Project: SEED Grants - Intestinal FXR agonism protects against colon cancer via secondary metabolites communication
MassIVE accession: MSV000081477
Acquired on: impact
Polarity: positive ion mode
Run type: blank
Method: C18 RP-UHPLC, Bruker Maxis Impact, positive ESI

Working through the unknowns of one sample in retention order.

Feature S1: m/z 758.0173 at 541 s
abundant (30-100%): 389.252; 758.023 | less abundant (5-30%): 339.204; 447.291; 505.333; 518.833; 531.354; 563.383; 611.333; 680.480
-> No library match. No formula scored well.

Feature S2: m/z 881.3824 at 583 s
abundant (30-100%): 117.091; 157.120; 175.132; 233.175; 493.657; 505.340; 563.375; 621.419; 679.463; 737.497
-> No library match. No formula scored well. Small ions: 117.091 C6H13O2+.

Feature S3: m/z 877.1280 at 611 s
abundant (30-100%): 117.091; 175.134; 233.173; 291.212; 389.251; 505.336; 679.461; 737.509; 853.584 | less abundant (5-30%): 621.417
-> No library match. No formula scored well.

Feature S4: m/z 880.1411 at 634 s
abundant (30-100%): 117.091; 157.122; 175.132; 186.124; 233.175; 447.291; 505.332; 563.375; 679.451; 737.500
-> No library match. No formula scored well. Small ions: 117.091 C6H13O2+.

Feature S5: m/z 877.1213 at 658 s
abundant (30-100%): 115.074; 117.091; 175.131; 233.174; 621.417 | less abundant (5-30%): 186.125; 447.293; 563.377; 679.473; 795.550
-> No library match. No formula scored well. Small ions: 117.091 C6H13O2+.

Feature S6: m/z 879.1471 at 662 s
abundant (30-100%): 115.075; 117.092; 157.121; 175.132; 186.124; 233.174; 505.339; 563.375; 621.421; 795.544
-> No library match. No formula scored well. Small ions: 117.092 C6H13O2+, 115.075 C6H11O2+.

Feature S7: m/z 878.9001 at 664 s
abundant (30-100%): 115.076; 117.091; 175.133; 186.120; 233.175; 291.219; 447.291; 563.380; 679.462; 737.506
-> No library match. No formula scored well. Small ions: 117.091 C6H13O2+, 115.076 C6H11O2+.

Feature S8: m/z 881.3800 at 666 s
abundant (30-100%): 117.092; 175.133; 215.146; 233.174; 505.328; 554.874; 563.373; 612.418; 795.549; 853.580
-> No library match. No formula scored well. Small ions: 117.092 C6H13O2+.

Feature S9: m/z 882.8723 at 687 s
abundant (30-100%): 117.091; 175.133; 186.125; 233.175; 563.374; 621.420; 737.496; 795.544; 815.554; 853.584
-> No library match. No formula scored well. Small ions: 117.091 C6H13O2+.

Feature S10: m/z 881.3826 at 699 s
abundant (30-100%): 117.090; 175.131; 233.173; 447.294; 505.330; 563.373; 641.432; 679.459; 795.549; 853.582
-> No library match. No formula scored well.
